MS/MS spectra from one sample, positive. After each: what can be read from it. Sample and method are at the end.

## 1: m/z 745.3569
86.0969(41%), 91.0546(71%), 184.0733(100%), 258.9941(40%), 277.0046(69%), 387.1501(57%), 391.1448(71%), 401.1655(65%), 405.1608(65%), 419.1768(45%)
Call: Small ions: 91.0546 C7H7+, 86.0969 C5H12N+. Commonly read as 91.0546 (benzyl or tropylium), though other structures fit. Formula: undetermined. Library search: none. RT = 5.9 min

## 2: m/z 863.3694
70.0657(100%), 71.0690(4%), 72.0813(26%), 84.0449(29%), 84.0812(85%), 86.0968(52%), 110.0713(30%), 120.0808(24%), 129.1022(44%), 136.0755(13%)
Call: Small ions: 120.0808 C8H10N+, 110.0713 C5H8N3+, 86.0968 C5H12N+, 84.0812 C5H10N+, 84.0449 C4H6NO+, 72.0813 C4H10N+, 70.0657 C4H8N+. Commonly read as 120.0808 (phenylalanine immonium), 110.0713 (histidine immonium), 86.0968 (leucine or isoleucine immonium), though other structures fit. Formula: undetermined. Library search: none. RT = 6.1 min

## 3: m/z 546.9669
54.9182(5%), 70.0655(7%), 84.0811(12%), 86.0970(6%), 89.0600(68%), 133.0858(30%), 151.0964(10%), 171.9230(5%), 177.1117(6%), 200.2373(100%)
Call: Small ions: 89.0600 C4H9O2+, 86.0970 C5H12N+, 84.0811 C5H10N+, 70.0655 C4H8N+. Commonly read as 89.0600 (polyethylene glycol unit), though other structures fit. Formula: undetermined. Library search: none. RT = 6.3 min

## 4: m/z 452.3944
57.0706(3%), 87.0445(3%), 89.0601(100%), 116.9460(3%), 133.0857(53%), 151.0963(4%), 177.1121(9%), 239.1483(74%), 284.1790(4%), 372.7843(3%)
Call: Tentatively CCCCCCCCCCCCCCOCCOCCOCCOCCOCCO or a related isomer (C24H50O6, [M+NH4]+). Estimated probability 0.52. RT = 7.4 min.
Ranked candidates for C24H50O6 [M+NH4]+: CCCCCCCCCCCCCCOCCOCCOCCOCCOCCO: 44% | something else: 56%
Peak formulas, by exact mass: 151.0963 = C6H15O4+ | 239.1483 = C10H23O6+

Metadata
Species: Mus musculus
Acquired on: q-exactive plus
Material: left ventricle, inner wall
Treatment: uninfected control
Health: healthy control
Data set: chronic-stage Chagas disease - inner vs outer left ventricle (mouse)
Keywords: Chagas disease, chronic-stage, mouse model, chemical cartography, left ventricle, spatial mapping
